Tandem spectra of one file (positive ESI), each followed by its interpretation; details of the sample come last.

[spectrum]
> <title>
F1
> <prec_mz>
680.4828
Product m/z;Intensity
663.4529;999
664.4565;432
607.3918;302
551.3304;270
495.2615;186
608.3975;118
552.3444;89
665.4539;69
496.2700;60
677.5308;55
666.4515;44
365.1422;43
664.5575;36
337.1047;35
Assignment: Tentatively Tris(2,4-di-tert-butylphenyl)phosphate, CC(C)(C)c1ccc(OP(=O)(Oc2ccc(C(C)(C)C)cc2C(C)(C)C)Oc2ccc(C(C)(C)C)cc2C(C)(C)C)c(C(C)(C)C)c1 (C42H63O4P, [M+NH4]+). Estimated probability 0.63. Eluted at 376 s.
Annotated peaks: 495.2615 C30H40O4P+; 551.3304 C34H48O4P+; 607.3918 C38H56O4P+; 663.4529 C42H64O4P+
Possible structures for C42H63O4P [M+NH4]+ (probability): 63% Tris(2,4-di-tert-butylphenyl)phosphate, CC(C)(C)c1ccc(OP(=O)(Oc2ccc(C(C)(C)C)cc2C(C)(C)C)Oc2ccc(C(C)(C)C)cc2C(C)(C)C)c(C(C)(C)C)c1; 37% something else

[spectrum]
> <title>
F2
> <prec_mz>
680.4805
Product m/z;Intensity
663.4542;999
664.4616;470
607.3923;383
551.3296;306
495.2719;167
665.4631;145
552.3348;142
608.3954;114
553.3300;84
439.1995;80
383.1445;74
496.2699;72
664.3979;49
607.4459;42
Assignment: Tentatively Tris(2,4-di-tert-butylphenyl)phosphate, CC(C)(C)c1ccc(OP(=O)(Oc2ccc(C(C)(C)C)cc2C(C)(C)C)Oc2ccc(C(C)(C)C)cc2C(C)(C)C)c(C(C)(C)C)c1 (C42H63O4P, [M+NH4]+). Estimated probability 0.63. Eluted at 376 s.
Annotated peaks: 439.1995 C26H32O4P+; 551.3296 C34H48O4P+; 607.3923 C38H56O4P+; 663.4542 C42H64O4P+
Possible structures for C42H63O4P [M+NH4]+ (probability): 63% Tris(2,4-di-tert-butylphenyl)phosphate, CC(C)(C)c1ccc(OP(=O)(Oc2ccc(C(C)(C)C)cc2C(C)(C)C)Oc2ccc(C(C)(C)C)cc2C(C)(C)C)c(C(C)(C)C)c1; 37% something else

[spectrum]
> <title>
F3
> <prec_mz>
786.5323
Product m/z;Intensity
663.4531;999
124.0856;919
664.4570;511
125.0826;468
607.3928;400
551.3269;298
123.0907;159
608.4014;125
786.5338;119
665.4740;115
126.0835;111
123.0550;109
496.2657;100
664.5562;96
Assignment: Ion formula probably C42H77NO10P+. Class: Glycerophospholipids. A better scan would help confirm this. Estimated probability 0.74. Eluted at 377 s.
Annotated peaks: 496.2657 C22H43NO9P+; 551.3269 C27H52O9P+; 607.3928 C31H60O9P+; 608.4014 C34H59NO6P+; 663.4531 C35H68O9P+; 665.4740 C35H70O9P+; 786.5338 C42H77NO10P+ (precursor)

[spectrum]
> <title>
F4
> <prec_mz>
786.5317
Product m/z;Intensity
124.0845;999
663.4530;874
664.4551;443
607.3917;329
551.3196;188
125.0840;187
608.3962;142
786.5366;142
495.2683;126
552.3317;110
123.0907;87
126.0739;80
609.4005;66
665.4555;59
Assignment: Ion formula probably C42H77NO10P+. Class: Glycerophospholipids. A better scan would help confirm this. Estimated probability 0.75. Eluted at 378 s.
Annotated peaks: 495.2683 C23H44O9P+; 552.3317 C26H51NO9P+; 607.3917 C31H60O9P+; 663.4530 C35H68O9P+

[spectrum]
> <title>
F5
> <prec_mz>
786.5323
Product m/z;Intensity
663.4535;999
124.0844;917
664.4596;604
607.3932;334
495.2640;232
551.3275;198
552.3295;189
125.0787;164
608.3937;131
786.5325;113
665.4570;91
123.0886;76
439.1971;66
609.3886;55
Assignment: Ion formula probably C42H77NO10P+. Class: Glycerophospholipids. A better scan would help confirm this. Estimated probability 0.73. Eluted at 379 s.
Annotated peaks: 551.3275 C27H52O9P+; 552.3295 C26H51NO9P+; 607.3932 C31H60O9P+; 609.3886 C34H58O7P+; 663.4535 C35H68O9P+; 664.4596 C41H62NO6+; 786.5325 C42H77NO10P+ (precursor)

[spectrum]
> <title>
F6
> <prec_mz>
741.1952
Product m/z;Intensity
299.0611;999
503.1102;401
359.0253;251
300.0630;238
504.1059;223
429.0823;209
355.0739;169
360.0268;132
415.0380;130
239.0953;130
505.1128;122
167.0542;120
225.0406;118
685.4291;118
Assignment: Likely siloxane background ion. Estimated probability 0.95. Eluted at 385 s.

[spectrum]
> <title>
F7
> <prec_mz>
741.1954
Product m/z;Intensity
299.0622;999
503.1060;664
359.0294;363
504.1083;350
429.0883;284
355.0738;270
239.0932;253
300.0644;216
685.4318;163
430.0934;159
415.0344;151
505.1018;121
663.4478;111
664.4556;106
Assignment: Likely siloxane background ion. Estimated probability 0.95. Eluted at 386 s.

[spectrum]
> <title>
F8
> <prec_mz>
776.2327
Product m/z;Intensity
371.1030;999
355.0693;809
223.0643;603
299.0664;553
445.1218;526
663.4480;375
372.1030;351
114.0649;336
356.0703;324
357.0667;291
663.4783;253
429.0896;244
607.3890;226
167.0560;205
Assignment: Likely siloxane background ion. A better scan would help confirm this. Estimated probability 0.93. Eluted at 386 s.

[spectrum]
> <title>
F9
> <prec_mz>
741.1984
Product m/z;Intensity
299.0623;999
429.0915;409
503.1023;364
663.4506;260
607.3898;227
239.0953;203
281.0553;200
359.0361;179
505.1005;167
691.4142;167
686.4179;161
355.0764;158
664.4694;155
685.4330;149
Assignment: Likely siloxane background ion. A better scan would help confirm this. Estimated probability 0.92. Eluted at 387 s.

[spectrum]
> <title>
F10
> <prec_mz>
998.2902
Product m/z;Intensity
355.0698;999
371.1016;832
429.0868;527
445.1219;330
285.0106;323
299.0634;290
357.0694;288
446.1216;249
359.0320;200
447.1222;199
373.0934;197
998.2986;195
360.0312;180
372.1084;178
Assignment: Likely siloxane background ion. A better scan would help confirm this. Estimated probability 0.93. Eluted at 406 s.

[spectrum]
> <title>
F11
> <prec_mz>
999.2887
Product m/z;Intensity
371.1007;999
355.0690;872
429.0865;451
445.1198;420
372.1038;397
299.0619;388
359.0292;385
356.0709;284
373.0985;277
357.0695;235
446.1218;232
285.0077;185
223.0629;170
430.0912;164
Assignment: Likely siloxane background ion. Estimated probability 0.95. Eluted at 407 s.

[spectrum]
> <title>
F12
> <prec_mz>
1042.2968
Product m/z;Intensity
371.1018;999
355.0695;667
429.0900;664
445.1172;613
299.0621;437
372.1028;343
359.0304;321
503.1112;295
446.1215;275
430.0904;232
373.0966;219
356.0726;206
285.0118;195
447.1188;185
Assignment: Likely siloxane background ion. Estimated probability 0.95. Eluted at 408 s.

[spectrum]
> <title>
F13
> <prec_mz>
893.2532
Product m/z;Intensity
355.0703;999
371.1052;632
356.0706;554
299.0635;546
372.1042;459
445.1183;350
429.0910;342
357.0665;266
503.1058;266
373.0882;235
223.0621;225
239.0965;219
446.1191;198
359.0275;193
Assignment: Likely siloxane background ion. A better scan would help confirm this. Estimated probability 0.93. Eluted at 408 s.

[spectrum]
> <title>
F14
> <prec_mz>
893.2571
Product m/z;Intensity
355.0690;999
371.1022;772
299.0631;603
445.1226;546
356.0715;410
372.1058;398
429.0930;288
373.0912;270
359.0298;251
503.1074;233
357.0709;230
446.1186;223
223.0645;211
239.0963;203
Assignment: Likely siloxane background ion. A better scan would help confirm this. Estimated probability 0.93. Eluted at 409 s.

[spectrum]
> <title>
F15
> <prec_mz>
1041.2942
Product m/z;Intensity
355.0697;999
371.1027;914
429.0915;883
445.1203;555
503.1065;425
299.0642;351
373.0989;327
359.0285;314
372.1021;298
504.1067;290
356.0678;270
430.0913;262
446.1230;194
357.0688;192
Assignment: Likely siloxane background ion. Estimated probability 0.95. Eluted at 409 s.

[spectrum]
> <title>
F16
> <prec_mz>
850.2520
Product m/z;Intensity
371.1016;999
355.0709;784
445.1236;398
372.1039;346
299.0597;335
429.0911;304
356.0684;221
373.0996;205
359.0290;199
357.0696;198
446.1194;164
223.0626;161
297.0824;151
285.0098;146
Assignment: Likely siloxane background ion. Estimated probability 0.95. Eluted at 409 s.

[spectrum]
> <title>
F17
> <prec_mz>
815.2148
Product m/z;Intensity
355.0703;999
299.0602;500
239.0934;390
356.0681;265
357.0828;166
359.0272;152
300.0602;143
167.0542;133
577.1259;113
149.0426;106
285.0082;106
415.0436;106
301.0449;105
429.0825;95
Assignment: Likely siloxane background ion. Estimated probability 0.95. Eluted at 409 s.

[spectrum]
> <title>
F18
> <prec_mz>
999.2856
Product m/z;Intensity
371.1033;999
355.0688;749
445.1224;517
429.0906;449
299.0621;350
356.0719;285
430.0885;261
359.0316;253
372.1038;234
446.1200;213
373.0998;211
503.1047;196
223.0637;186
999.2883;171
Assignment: Likely siloxane background ion. Estimated probability 0.95. Eluted at 409 s.

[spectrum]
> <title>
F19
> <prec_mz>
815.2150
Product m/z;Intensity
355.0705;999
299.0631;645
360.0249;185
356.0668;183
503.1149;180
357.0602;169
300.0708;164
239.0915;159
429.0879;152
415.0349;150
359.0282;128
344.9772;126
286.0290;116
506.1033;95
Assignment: Likely siloxane background ion. A better scan would help confirm this. Estimated probability 0.93. Eluted at 410 s.

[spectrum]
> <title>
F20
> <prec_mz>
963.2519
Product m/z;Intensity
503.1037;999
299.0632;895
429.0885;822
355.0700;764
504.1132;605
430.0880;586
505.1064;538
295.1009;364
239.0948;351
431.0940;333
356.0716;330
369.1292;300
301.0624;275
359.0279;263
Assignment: Likely siloxane background ion. Estimated probability 0.95. Eluted at 411 s.

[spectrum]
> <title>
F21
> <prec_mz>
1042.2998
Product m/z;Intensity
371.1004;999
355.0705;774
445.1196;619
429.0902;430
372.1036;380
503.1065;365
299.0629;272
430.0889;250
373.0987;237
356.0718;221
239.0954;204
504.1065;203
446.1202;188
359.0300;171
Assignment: Likely siloxane background ion. Estimated probability 0.95. Eluted at 412 s.

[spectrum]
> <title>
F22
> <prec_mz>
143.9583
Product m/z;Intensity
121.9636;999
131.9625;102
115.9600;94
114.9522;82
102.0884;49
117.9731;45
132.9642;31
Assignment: Likely inorganic or metal-containing ion. Estimated probability 0.80. Eluted at 414 s.

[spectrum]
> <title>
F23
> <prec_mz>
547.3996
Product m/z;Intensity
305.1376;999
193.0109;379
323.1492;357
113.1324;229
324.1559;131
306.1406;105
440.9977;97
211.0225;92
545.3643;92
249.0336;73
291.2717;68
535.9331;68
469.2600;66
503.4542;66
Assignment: C33H55O6+; most likely C33H54O6 as [M+H]+. No structure assigned. Class: Benzene and substituted derivatives. Estimated probability 0.85. Eluted at 429 s.
Annotated peaks: 113.1324 C8H17+; 193.0109 C9H5O5+; 211.0225 C9H7O6+; 305.1376 C17H21O5+; 323.1492 C17H23O6+
Possible structures for C33H54O6 [M+H]+ (probability): 32% Tris(2-ethylhexyl)trimellitate, CCCCC(CC)COC(=O)c1ccc(C(=O)OCC(CC)CCCC)c(C(=O)OCC(CC)CCCC)c1; 16% trioctyl benzene-1,2,4-tricarboxylate, CCCCCCCCOC(=O)c1ccc(C(=O)OCCCCCCCC)c(C(=O)OCCCCCCCC)c1; 8% tris(2-methylheptyl) benzene-1,2,4-tricarboxylate, CCCCCC(C)COC(=O)c1ccc(C(=O)OCC(C)CCCCC)c(C(=O)OCC(C)CCCCC)c1; 3% trioctan-2-yl benzene-1,2,4-tricarboxylate, CCCCCCC(C)OC(=O)c1ccc(C(=O)OC(C)CCCCCC)c(C(=O)OC(C)CCCCCC)c1; 41% something else

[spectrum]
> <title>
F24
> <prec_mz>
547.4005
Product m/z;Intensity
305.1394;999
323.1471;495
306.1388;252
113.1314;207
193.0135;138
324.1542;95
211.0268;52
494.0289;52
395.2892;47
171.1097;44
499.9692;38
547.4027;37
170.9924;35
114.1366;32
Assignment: C33H55O6+; most likely C33H54O6 as [M+H]+. No structure assigned. Class: Benzene and substituted derivatives. Estimated probability 0.93. Eluted at 431 s.
Annotated peaks: 113.1314 C8H17+; 193.0135 C9H5O5+; 305.1394 C17H21O5+; 323.1471 C17H23O6+; 547.4027 C33H55O6+ (precursor)
Possible structures for C33H54O6 [M+H]+ (probability): 30% Tris(2-ethylhexyl)trimellitate, CCCCC(CC)COC(=O)c1ccc(C(=O)OCC(CC)CCCC)c(C(=O)OCC(CC)CCCC)c1; 14% trioctyl benzene-1,2,4-tricarboxylate, CCCCCCCCOC(=O)c1ccc(C(=O)OCCCCCCCC)c(C(=O)OCCCCCCCC)c1; 9% tris(6-methylheptyl) benzene-1,2,4-tricarboxylate, CC(C)CCCCCOC(=O)c1ccc(C(=O)OCCCCCC(C)C)c(C(=O)OCCCCCC(C)C)c1; 4% trioctan-2-yl benzene-1,2,4-tricarboxylate, CCCCCCC(C)OC(=O)c1ccc(C(=O)OC(C)CCCCCC)c(C(=O)OC(C)CCCCCC)c1; 43% something else

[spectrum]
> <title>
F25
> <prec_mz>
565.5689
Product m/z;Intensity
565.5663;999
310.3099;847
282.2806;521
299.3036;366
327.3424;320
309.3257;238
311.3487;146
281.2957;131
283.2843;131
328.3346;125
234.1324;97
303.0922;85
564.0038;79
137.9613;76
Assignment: [M+H]+ of C36H72N2O2; a weak lead is N-[2-(hexadecanoylamino)ethyl]octadecanamide, CCCCCCCCCCCCCCCCCC(=O)NCCNC(=O)CCCCCCCCCCCCCCC or something close to it. A better scan would help confirm this. Estimated probability 0.69. Eluted at 431 s.
Annotated peaks: 281.2957 C18H37N2+; 282.2806 C18H36NO+; 299.3036 C18H39N2O+; 309.3257 C20H41N2+; 310.3099 C20H40NO+; 565.5663 C36H73N2O2+ (precursor)
Possible structures for C36H72N2O2 [M+H]+ (probability): 69% N-[2-(hexadecanoylamino)ethyl]octadecanamide, CCCCCCCCCCCCCCCCCC(=O)NCCNC(=O)CCCCCCCCCCCCCCC; 31% something else

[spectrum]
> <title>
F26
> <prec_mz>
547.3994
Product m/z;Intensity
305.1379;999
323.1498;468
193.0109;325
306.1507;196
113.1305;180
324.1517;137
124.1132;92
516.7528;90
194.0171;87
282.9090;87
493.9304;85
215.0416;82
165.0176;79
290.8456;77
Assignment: C33H55O6+; most likely C33H54O6 as [M+H]+. No structure assigned. Class: Benzene and substituted derivatives. Estimated probability 0.83. Eluted at 431 s.
Annotated peaks: 113.1305 C8H17+; 165.0176 C8H5O4+; 193.0109 C9H5O5+; 305.1379 C17H21O5+; 323.1498 C17H23O6+
Possible structures for C33H54O6 [M+H]+ (probability): 21% trioctyl benzene-1,2,4-tricarboxylate, CCCCCCCCOC(=O)c1ccc(C(=O)OCCCCCCCC)c(C(=O)OCCCCCCCC)c1; 15% Tris(2-ethylhexyl)trimellitate, CCCCC(CC)COC(=O)c1ccc(C(=O)OCC(CC)CCCC)c(C(=O)OCC(CC)CCCC)c1; 3% trioctyl benzene-1,2,3-tricarboxylate, CCCCCCCCOC(=O)c1cccc(C(=O)OCCCCCCCC)c1C(=O)OCCCCCCCC; 61% something else

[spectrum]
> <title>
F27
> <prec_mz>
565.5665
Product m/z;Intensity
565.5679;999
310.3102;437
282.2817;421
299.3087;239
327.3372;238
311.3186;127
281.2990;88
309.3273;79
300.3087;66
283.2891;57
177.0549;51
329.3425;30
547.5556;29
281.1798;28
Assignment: [M+H]+ of C36H72N2O2; a weak lead is N-[2-(hexadecanoylamino)ethyl]octadecanamide, CCCCCCCCCCCCCCCCCC(=O)NCCNC(=O)CCCCCCCCCCCCCCC or something close to it. Eluted at 432 s.

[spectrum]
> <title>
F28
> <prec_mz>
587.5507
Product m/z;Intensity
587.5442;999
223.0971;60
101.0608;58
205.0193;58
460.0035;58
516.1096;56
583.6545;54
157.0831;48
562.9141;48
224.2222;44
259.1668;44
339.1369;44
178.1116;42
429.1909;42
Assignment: The ion is C36H72N2NaO2+. Another ion of the same compound would help confirm this. Eluted at 433 s.

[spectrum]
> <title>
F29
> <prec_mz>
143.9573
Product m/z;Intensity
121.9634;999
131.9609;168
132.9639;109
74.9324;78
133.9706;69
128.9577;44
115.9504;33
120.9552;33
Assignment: Likely inorganic or metal-containing ion. Estimated probability 0.80. Eluted at 433 s.

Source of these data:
Mass spectrometer: maXis
Study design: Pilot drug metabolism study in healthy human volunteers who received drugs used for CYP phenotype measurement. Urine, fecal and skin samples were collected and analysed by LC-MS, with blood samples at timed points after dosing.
Run type: blank
Study: DrugMetabolism
